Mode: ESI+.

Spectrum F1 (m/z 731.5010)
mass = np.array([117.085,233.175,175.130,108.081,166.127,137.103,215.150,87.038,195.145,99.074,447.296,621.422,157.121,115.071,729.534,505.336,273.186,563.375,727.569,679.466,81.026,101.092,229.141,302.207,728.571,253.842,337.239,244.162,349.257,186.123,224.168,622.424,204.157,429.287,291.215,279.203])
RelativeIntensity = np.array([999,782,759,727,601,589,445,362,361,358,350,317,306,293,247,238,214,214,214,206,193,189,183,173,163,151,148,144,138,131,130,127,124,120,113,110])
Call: Ion formula probably C41H73NaO7P+. Another ion of the same compound would help confirm this. Some main peaks are unassigned, so the spectrum may be mixed. RT = 6.1 min

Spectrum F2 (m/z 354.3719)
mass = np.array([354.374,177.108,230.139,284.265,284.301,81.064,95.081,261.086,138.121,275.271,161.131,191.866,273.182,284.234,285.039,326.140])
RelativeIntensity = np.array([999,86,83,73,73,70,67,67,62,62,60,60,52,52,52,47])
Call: Ion formula probably C23H48NO+. A better scan would help confirm this. RT = 6.2 min

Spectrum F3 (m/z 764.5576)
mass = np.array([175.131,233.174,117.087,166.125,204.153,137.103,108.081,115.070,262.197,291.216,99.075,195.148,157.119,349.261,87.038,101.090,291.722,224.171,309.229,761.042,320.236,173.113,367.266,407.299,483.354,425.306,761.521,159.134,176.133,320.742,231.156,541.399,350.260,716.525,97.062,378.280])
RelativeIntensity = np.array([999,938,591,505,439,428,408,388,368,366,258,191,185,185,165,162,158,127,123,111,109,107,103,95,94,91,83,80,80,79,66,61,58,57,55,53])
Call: Ion formula probably C42H79NNaO9+. Another ion of the same compound would help confirm this. Some main peaks are unassigned, so the spectrum may be mixed. RT = 6.2 min

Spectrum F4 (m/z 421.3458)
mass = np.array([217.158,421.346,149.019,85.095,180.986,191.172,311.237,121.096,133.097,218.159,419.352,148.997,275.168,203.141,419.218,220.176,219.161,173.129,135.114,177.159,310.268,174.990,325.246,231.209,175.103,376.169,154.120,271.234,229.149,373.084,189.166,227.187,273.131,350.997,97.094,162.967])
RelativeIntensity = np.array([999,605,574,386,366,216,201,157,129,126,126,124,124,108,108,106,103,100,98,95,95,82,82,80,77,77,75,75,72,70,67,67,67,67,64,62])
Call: Ion formula probably C30H45O+. A better scan would help confirm this. Some main peaks are unassigned, so the spectrum may be mixed. RT = 6.2 min

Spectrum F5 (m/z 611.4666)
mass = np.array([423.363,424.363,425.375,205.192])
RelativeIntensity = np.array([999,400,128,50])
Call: Assigned ions: 425.375 C30H49O+, 423.363 C30H47O+, 205.192 C15H25+. C39H63O5+; most likely C39H62O5 as [M+H]+. No structure assigned. Likely class: Prenol lipids. (p = 0.88). RT = 6.2 min

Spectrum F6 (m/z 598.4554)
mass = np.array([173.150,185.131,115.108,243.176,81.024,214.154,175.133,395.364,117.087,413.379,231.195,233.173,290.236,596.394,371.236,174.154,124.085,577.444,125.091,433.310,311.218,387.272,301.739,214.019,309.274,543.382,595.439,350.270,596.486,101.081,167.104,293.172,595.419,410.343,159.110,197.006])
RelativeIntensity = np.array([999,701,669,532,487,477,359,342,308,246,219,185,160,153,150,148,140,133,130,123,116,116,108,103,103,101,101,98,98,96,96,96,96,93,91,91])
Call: Ion formula probably C30H64NO10+. A better scan would help confirm this. Some main peaks are unassigned, so the spectrum may be mixed. RT = 6.3 min

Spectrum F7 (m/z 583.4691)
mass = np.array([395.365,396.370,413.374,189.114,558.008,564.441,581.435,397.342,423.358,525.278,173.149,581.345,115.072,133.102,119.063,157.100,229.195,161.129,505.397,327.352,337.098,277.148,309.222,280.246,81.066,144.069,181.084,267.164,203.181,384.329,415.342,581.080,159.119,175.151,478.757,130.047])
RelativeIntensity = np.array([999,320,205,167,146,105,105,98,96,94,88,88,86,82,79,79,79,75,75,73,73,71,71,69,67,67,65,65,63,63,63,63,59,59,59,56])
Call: Ion formula probably C38H63O4+. A better scan would help confirm this. (p = 0.85). RT = 6.3 min

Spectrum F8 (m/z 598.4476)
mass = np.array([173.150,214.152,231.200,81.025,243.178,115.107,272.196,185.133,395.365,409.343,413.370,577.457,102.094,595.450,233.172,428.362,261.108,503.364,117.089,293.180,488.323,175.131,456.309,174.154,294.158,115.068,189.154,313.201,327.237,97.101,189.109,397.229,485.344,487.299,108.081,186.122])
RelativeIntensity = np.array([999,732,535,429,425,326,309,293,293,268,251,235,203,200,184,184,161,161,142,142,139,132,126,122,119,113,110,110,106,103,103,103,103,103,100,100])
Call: Neutral losses: C8H13NO5 to 395.365. Ion formula probably C30H64NO10+. A better scan would help confirm this. Some main peaks are unassigned, so the spectrum may be mixed. RT = 6.3 min

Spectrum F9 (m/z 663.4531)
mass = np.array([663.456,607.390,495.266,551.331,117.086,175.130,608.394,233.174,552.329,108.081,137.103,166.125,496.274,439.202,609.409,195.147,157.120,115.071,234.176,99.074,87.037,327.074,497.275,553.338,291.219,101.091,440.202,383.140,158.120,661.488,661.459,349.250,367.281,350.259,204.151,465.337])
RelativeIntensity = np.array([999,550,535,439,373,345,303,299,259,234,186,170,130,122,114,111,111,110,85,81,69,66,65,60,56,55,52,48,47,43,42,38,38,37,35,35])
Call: Neutral losses: C4H8 to 607.390. Fragments: 607.390 C38H56O4P+, 551.331 C34H48O4P+, 495.266 C30H40O4P+. [M+H]+ of C42H63O4P; best candidate, uncertain: Tris(2,4-di-tert-butylphenyl)phosphate, CC(C)(C)c1ccc(OP(=O)(Oc2ccc(C(C)(C)C)cc2C(C)(C)C)Oc2ccc(C(C)(C)C)cc2C(C)(C)C)c(C(C)(C)C)c1. Likely class: Organic phosphoric acids and derivatives. (p = 0.52). RT = 6.3 min.
Chance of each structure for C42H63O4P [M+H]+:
  Tris(2,4-di-tert-butylphenyl)phosphate, CC(C)(C)c1ccc(OP(=O)(Oc2ccc(C(C)(C)C)cc2C(C)(C)C)Oc2ccc(C(C)(C)C)cc2C(C)(C)C)c(C(C)(C)C)c1 0.52
  tris(2,6-ditert-butylphenyl) phosphate, CC(C)(C)c1cccc(C(C)(C)C)c1OP(=O)(Oc1c(C(C)(C)C)cccc1C(C)(C)C)Oc1c(C(C)(C)C)cccc1C(C)(C)C 0.06
  something else 0.42

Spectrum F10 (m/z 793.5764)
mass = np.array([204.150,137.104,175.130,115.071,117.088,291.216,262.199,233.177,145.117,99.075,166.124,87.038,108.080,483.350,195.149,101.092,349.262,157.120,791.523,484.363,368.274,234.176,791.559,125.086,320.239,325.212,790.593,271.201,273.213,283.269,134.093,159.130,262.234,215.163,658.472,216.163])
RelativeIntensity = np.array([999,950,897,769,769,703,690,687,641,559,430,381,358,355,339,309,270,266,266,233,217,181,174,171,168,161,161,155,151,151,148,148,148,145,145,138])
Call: Ion formula probably C44H83NaO8P+. Another ion of the same compound would help confirm this. Some main peaks are unassigned, so the spectrum may be mixed. RT = 6.3 min

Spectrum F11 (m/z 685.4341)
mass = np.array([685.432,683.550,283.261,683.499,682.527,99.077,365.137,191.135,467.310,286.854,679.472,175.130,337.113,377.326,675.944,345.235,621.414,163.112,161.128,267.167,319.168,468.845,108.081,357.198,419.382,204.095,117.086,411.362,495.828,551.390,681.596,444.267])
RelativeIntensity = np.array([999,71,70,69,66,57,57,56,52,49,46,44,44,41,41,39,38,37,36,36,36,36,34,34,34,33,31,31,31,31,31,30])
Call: Neutral losses: CH2O2 + H2O to 621.414. The ion is C42H63NaO4P+. Another ion of the same compound would help confirm this. RT = 6.3 min

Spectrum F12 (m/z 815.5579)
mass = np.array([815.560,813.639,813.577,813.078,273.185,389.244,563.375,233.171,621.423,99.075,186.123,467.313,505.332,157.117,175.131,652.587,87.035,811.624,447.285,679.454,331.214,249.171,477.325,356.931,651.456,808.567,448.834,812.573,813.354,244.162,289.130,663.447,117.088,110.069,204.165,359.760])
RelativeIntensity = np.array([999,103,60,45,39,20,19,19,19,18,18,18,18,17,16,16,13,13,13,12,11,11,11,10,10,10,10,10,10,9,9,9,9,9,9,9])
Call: Ion formula probably C46H81NaO8P+. Another ion of the same compound would help confirm this. RT = 6.4 min

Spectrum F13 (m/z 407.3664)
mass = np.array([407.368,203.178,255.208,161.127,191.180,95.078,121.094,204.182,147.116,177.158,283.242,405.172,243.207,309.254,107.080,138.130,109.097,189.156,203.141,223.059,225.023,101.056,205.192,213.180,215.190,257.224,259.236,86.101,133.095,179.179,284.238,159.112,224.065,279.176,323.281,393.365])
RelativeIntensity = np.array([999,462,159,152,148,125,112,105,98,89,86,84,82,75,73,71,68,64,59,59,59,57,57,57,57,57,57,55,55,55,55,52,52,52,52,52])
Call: The ion is C30H47+. A better scan would help confirm this. RT = 6.4 min

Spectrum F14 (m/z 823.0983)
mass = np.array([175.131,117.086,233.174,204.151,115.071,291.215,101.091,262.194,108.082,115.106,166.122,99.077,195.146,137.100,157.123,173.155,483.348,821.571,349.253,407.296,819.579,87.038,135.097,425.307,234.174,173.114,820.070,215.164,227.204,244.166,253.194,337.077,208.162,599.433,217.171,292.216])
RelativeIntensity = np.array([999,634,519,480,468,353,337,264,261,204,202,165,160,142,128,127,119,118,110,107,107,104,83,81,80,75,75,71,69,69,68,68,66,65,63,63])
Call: Fragments with one fitting formula: 173.155 C10H21O2+, 157.123 C9H17O2+, 108.082 C7H10N+. No confident formula. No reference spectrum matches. RT = 6.5 min

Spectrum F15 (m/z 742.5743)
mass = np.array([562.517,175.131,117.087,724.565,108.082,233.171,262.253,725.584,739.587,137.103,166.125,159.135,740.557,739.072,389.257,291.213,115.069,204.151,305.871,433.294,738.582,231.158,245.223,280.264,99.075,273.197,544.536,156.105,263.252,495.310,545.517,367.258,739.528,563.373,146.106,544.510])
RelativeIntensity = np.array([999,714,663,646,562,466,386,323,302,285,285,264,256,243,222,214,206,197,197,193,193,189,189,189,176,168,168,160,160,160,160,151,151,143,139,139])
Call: Neutral losses: H2O to 724.565. A weak lead: HexCer 36:2;O3, C42H79NO9, [M+H]+. A better scan would help confirm this. (p = 0.61). RT = 6.5 min

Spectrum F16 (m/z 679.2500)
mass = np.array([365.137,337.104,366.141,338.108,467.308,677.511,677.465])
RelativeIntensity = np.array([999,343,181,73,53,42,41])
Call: No confident formula. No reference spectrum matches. RT = 6.5 min

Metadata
Species: Homo sapiens
Mass spectrometer: maXis
This injection: clinical group: healthy; material: skin
Data set: DrugMetabolism
Tags: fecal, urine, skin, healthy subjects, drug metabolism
